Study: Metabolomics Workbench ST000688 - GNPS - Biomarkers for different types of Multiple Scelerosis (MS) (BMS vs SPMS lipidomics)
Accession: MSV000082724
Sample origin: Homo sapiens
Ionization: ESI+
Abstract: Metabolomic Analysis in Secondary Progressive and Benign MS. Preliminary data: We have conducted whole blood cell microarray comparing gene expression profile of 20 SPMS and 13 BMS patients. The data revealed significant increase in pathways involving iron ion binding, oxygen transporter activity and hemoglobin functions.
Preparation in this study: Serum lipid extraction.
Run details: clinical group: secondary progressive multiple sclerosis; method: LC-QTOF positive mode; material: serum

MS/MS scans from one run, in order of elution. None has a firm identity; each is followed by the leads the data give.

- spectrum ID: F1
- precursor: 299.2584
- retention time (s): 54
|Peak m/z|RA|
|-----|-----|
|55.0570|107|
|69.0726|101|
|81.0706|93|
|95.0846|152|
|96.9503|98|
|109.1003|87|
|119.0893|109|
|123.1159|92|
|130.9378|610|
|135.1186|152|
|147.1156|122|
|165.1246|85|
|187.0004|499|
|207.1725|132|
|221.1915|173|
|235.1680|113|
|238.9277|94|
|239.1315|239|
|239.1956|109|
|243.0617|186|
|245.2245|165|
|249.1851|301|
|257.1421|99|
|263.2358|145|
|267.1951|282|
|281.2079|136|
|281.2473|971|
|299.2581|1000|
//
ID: Precursor loses H2O to 281.2473, 2 H2O to 263.2358. Assigned ions: 281.2473 C18H33O2+, 245.2245 C18H29+, 95.0846 C7H11+. Ion formula C18H35O3+; adduct and structure open.

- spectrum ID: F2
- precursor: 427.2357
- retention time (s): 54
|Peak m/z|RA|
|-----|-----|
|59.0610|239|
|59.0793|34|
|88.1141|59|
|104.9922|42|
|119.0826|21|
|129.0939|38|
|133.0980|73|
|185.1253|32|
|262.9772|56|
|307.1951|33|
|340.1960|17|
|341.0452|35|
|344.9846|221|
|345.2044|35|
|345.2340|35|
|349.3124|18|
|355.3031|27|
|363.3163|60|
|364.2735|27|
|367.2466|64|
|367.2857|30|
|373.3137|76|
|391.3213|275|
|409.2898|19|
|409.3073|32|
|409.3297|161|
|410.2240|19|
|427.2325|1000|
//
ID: Fragments with one fitting formula: 59.0610 C2H7N2+. No confident formula. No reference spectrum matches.

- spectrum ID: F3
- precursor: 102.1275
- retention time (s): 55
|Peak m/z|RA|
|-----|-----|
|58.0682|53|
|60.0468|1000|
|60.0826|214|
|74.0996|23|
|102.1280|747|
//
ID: Tentative composition C6H16N+.

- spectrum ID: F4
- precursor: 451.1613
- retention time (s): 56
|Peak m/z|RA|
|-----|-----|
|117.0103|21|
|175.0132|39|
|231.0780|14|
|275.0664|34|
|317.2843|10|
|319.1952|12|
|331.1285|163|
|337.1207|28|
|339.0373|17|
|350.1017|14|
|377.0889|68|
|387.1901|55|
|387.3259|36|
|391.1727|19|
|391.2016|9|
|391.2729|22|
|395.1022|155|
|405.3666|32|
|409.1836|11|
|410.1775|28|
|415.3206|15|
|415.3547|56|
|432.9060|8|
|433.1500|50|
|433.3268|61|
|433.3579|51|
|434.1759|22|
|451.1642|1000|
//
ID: Precursor loses H2O to 433.1500. Ranked ion formulas (unconfirmed): C21H28N2O7P+, score 0.14. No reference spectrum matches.

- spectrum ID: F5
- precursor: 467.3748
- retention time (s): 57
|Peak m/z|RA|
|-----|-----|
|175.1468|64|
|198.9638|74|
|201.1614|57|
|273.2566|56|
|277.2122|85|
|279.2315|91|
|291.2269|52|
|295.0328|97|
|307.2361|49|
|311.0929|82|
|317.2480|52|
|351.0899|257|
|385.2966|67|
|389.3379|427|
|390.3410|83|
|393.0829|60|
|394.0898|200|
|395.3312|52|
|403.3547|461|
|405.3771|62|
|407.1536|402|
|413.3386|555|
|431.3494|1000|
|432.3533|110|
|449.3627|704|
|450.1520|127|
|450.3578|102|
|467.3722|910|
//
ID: Precursor loses H2O to 449.3627. Tentative composition C28H51O5+. A better scan would help confirm this.

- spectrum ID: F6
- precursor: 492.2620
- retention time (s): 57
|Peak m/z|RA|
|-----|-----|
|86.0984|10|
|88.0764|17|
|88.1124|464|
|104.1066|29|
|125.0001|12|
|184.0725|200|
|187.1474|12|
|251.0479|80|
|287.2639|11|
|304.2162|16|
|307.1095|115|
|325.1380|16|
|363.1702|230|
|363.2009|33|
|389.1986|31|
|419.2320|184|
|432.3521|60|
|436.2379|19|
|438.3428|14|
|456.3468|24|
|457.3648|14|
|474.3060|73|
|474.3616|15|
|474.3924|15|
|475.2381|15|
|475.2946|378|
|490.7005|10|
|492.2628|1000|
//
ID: Fragments with one fitting formula: 104.1066 C5H14NO+, 88.1124 C5H14N+. No confident formula. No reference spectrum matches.

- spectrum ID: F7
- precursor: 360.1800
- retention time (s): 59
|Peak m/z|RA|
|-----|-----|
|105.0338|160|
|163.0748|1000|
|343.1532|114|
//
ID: Precursor loses NH3 to 343.1532. Fragment formulas: 343.1532 C20H23O5+, 163.0748 C10H11O2+, 105.0338 C7H5O+. [M+NH4]+ of C20H22O5; a weak lead is Di(propylene glycol) dibenzoate, CC(COCC(C)OC(=O)c1ccccc1)OC(=O)c1ccccc1 or something close to it.
Chance of each structure for C20H22O5 [M+NH4]+: Di(propylene glycol) dibenzoate, CC(COCC(C)OC(=O)c1ccccc1)OC(=O)c1ccccc1 (29%); 2-(2-benzoyloxypropoxy)propyl benzoate, CC(COC(=O)c1ccccc1)OCC(C)OC(=O)c1ccccc1 (10%); 2-(1-benzoyloxypropan-2-yloxy)propyl benzoate, CC(COC(=O)c1ccccc1)OC(C)COC(=O)c1ccccc1 (8%); 3-(3-benzoyloxypropoxy)propyl benzoate, O=C(OCCCOCCCOC(=O)c1ccccc1)c1ccccc1 (7%); none of these (46%)

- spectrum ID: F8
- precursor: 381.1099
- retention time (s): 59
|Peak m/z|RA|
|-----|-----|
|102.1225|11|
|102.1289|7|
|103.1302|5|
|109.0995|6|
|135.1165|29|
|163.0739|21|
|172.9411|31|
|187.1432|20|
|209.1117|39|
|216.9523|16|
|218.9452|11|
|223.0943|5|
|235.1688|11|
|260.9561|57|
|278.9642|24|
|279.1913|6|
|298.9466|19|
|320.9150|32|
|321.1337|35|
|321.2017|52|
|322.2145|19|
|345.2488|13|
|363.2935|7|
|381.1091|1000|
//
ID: Ion formula C20H22KO5+; adduct and structure open. Another ion of the same compound would help confirm this.

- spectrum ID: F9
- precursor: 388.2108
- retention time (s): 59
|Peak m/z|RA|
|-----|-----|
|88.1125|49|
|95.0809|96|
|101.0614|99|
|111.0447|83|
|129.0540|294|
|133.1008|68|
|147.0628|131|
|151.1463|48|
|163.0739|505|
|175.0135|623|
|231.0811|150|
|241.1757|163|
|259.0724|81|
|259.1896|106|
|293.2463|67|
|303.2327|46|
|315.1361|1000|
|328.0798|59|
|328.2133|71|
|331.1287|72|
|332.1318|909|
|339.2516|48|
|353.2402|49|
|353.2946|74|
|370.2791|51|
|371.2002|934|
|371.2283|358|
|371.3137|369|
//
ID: Fragments with one fitting formula: 133.1008 C10H13+, 111.0447 C6H7O2+. No confident formula. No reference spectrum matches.

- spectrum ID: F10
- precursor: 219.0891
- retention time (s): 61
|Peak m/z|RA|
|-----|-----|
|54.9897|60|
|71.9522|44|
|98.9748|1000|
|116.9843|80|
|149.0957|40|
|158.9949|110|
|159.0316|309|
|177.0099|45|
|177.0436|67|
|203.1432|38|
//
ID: Reads as metal adduct ion.

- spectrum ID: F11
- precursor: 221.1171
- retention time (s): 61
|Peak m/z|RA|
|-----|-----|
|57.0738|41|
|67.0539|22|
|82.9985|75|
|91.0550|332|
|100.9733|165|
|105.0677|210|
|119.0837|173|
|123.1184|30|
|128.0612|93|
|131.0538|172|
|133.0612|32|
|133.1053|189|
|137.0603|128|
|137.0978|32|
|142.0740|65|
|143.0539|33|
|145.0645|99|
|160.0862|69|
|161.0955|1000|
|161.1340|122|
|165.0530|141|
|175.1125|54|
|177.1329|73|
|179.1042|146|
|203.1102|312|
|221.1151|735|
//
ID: Precursor loses C4H8 to 165.0530, C2H4O2 to 161.0955. Peaks explained: 161.0955 C11H13O+, 137.0603 C8H9O2+, 91.0550 C7H7+. Ion formula C13H17O3+; adduct and structure open.

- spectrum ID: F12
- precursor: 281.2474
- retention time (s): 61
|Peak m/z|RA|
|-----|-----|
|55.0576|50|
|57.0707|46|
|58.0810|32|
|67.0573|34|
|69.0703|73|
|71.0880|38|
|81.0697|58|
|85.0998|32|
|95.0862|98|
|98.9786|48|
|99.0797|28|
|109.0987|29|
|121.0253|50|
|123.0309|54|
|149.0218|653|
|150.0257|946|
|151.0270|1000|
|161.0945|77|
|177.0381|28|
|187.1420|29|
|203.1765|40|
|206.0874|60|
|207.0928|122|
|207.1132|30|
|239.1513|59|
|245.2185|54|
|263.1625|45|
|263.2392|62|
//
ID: Tentative composition C18H33O2+. Another ion of the same compound would help confirm this. Some main peaks are unassigned, so the spectrum may be mixed.

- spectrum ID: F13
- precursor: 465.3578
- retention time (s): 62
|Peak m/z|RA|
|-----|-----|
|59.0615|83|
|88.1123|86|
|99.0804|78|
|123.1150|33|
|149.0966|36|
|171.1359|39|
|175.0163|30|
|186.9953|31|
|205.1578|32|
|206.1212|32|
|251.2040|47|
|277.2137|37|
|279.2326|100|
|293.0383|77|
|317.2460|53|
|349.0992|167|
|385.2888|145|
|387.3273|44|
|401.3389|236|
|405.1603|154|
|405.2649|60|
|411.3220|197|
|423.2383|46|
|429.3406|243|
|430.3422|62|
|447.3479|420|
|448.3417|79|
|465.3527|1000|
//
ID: Precursor loses H2O to 447.3479, CH2O2 + H2O to 401.3389. Peaks explained: 447.3479 C28H47O4+, 411.3220 C28H43O2+, 401.3389 C27H45O2+, 279.2326 C18H31O2+. Ion formula C28H49O5+; adduct and structure open.

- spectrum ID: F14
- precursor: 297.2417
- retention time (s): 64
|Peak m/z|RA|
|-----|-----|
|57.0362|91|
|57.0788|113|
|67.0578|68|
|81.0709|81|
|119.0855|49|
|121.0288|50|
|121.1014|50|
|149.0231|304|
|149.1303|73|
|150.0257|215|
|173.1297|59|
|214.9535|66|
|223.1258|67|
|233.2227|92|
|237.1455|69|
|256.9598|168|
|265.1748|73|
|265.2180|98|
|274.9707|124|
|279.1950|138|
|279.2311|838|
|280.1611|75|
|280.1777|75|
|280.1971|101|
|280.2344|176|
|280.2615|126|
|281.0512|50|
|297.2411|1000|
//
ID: Precursor loses H2O to 279.2311. Fragment formulas: 279.2311 C18H31O2+, 121.1014 C9H13+. Ion formula C18H33O3+; adduct and structure open.

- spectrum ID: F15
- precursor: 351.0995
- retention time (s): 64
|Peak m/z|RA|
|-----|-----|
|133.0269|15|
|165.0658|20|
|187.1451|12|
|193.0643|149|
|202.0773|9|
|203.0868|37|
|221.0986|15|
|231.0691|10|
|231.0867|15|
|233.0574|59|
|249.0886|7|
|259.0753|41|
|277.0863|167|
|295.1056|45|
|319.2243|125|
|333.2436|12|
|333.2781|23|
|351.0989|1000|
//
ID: Ion formula C19H20KO4+; adduct and structure open. Another ion of the same compound would help confirm this.
